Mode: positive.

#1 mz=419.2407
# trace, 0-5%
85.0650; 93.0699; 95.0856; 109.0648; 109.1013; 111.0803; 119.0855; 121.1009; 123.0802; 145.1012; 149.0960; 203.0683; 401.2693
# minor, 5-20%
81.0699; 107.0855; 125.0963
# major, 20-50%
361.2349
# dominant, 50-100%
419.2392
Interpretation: Ion C22H36NaO6+, likely [M+Na]+ of C22H36O6; structure open. (p = 0.79). Retention time: 4.8 min.
Peaks: m/z 419.2392 C22H36NaO6+ (precursor); m/z 361.2349 C20H34NaO4+; m/z 203.0683 C10H12NaO3+; m/z 149.0960 C10H13O+; m/z 145.1012 C11H13+; m/z 125.0963 C8H13O+; m/z 123.0802 C8H11O+; m/z 121.1009 C9H13+; m/z 119.0855 C9H11+; m/z 111.0803 C7H11O+; m/z 109.1013 C8H13+; m/z 109.0648 C7H9O+; m/z 107.0855 C8H11+; m/z 95.0856 C7H11+; m/z 93.0699 C7H9+; m/z 85.0650 C5H9O+; m/z 81.0699 C6H9+
Ranked candidates for C22H36O6 [M+Na]+: 10-Hydroxy-18-methoxybetaenone, CCC(C)C1C(C)(O)C(=O)C2(O)CC(C)(O)CC(C)C2C1(C)C(=O)C=COC, p=0.07; CCC1OC(=O)C(C)C(O)C(C)C2OC3(OC1(C)C=C3C)C(C)CC2(C)OC, p=0.06; none of these, p=0.87

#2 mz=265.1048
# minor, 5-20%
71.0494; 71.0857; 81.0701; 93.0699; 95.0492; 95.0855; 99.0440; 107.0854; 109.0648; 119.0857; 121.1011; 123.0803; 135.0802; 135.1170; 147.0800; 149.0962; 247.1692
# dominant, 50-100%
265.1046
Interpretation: Ion C12H18NaO5+, likely [M+Na]+ of C12H18O5; structure open. (p = 0.89). Retention time: 4.8 min.
Peaks: m/z 265.1046 C12H18NaO5+ (precursor); m/z 149.0962 C10H13O+; m/z 147.0800 C10H11O+; m/z 135.1170 C10H15+; m/z 135.0802 C9H11O+; m/z 123.0803 C8H11O+; m/z 121.1011 C9H13+; m/z 119.0857 C9H11+; m/z 109.0648 C7H9O+; m/z 107.0854 C8H11+; m/z 99.0440 C5H7O2+; m/z 95.0855 C7H11+; m/z 95.0492 C6H7O+; m/z 93.0699 C7H9+; m/z 81.0701 C6H9+; m/z 71.0857 C5H11+; m/z 71.0494 C4H7O+

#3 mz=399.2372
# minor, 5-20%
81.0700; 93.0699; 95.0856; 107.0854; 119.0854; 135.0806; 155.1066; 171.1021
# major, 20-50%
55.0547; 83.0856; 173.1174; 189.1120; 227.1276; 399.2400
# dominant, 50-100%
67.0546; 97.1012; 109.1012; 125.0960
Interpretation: Ion C21H35O7+, likely [M+H]+ of C21H34O7; structure open. (p = 0.72). Retention time: 4.9 min.
Peaks: m/z 399.2400 C21H35O7+ (precursor); m/z 227.1276 C12H19O4+; m/z 189.1120 C9H17O4+; m/z 173.1174 C9H17O3+; m/z 171.1021 C9H15O3+; m/z 155.1066 C9H15O2+; m/z 135.0806 C9H11O+; m/z 125.0960 C8H13O+; m/z 119.0854 C9H11+; m/z 109.1012 C8H13+; m/z 107.0854 C8H11+; m/z 97.1012 C7H13+; m/z 95.0856 C7H11+; m/z 93.0699 C7H9+; m/z 83.0856 C6H11+; m/z 81.0700 C6H9+; m/z 67.0546 C5H7+; m/z 55.0547 C4H7+

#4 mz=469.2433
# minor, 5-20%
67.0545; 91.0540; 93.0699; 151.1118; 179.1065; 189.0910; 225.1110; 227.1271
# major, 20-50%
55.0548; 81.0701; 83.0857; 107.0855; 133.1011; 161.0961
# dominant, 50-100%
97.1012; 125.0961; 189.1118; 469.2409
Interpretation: Ion formula probably C24H37O9+. (p = 0.57). Retention time: 4.8 min.
Peaks: m/z 469.2409 C24H37O9+ (precursor); m/z 227.1271 C12H19O4+; m/z 189.1118 C9H17O4+; m/z 189.0910 C12H13O2+; m/z 179.1065 C11H15O2+; m/z 161.0961 C11H13O+; m/z 151.1118 C10H15O+; m/z 133.1011 C10H13+; m/z 125.0961 C8H13O+; m/z 107.0855 C8H11+; m/z 97.1012 C7H13+; m/z 93.0699 C7H9+; m/z 91.0540 C7H7+; m/z 83.0857 C6H11+; m/z 81.0701 C6H9+; m/z 67.0545 C5H7+; m/z 55.0548 C4H7+

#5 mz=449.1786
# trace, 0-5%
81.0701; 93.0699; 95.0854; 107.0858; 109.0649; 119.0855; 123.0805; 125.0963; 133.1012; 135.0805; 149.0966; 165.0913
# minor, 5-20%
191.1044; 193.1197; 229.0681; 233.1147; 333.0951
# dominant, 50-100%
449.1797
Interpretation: Ion formula probably C21H30NaO9+. (p = 0.63). Retention time: 4.8 min.
Peaks: m/z 449.1797 C21H30NaO9+ (precursor); m/z 333.0951 C15H18NaO7+; m/z 233.1147 C12H18NaO3+; m/z 229.0681 C8H14NaO6+; m/z 193.1197 C10H18NaO2+; m/z 191.1044 C10H16NaO2+; m/z 165.0913 C10H13O2+; m/z 149.0966 C10H13O+; m/z 135.0805 C9H11O+; m/z 133.1012 C10H13+; m/z 125.0963 C8H13O+; m/z 123.0805 C8H11O+; m/z 119.0855 C9H11+; m/z 109.0649 C7H9O+; m/z 107.0858 C8H11+; m/z 95.0854 C7H11+; m/z 93.0699 C7H9+; m/z 81.0701 C6H9+

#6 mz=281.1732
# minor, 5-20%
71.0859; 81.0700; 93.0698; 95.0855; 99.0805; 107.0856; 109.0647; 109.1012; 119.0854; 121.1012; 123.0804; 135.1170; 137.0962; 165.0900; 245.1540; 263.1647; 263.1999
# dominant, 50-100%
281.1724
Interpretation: Ion C14H26NaO4+, likely [M+Na]+ of C14H26O4; structure open. A better scan would help confirm this. (p = 0.70). Retention time: 4.8 min.
Peaks: m/z 281.1724 C14H26NaO4+ (precursor); m/z 137.0962 C9H13O+; m/z 135.1170 C10H15+; m/z 123.0804 C8H11O+; m/z 121.1012 C9H13+; m/z 119.0854 C9H11+; m/z 109.1012 C8H13+; m/z 109.0647 C7H9O+; m/z 107.0856 C8H11+; m/z 99.0805 C6H11O+; m/z 95.0855 C7H11+; m/z 93.0698 C7H9+; m/z 81.0700 C6H9+; m/z 71.0859 C5H11+
Ranked candidates for C14H26O4 [M+Na]+: Tetradecanedioic acid, O=C(O)CCCCCCCCCCCCC(=O)O, p=0.14; none of these, p=0.86

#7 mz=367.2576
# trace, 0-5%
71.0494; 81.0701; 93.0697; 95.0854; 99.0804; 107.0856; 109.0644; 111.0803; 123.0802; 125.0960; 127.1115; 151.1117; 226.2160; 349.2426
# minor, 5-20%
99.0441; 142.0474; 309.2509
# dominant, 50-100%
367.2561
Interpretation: Tentatively CCCCCCCCCCCC(=O)NCCN(CCO)CC(=O)O or a related isomer (C18H36N2O4, [M+Na]+). (p = 0.57). Retention time: 4.8 min.
Peaks: m/z 367.2561 C18H36N2NaO4+ (precursor); m/z 309.2509 C16H34N2NaO2+; m/z 226.2160 C14H28NO+; m/z 151.1117 C10H15O+; m/z 142.0474 C4H9NNaO3+; m/z 127.1115 C8H15O+; m/z 125.0960 C8H13O+; m/z 123.0802 C8H11O+; m/z 111.0803 C7H11O+; m/z 109.0644 C7H9O+; m/z 107.0856 C8H11+; m/z 99.0804 C6H11O+; m/z 99.0441 C5H7O2+; m/z 95.0854 C7H11+; m/z 93.0697 C7H9+; m/z 81.0701 C6H9+; m/z 71.0494 C4H7O+
Ranked candidates for C18H36N2O4 [M+Na]+: CCCCCCCCCCCC(=O)NCCN(CCO)CC(=O)O, p=0.57; none of these, p=0.43

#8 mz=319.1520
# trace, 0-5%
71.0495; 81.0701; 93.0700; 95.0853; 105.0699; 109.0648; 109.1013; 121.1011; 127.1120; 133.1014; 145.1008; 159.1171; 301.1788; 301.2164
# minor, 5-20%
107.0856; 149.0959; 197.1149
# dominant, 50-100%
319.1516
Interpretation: Ion formula probably C16H24NaO5+. (p = 0.59). Retention time: 4.8 min.
Peaks: m/z 319.1516 C16H24NaO5+ (precursor); m/z 197.1149 C9H18NaO3+; m/z 159.1171 C12H15+; m/z 149.0959 C10H13O+; m/z 145.1008 C11H13+; m/z 133.1014 C10H13+; m/z 127.1120 C8H15O+; m/z 121.1011 C9H13+; m/z 109.1013 C8H13+; m/z 109.0648 C7H9O+; m/z 107.0856 C8H11+; m/z 105.0699 C8H9+; m/z 95.0853 C7H11+; m/z 93.0700 C7H9+; m/z 81.0701 C6H9+; m/z 71.0495 C4H7O+

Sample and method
Source given for the study: environmental samples
MS platform: Q Exactive
Study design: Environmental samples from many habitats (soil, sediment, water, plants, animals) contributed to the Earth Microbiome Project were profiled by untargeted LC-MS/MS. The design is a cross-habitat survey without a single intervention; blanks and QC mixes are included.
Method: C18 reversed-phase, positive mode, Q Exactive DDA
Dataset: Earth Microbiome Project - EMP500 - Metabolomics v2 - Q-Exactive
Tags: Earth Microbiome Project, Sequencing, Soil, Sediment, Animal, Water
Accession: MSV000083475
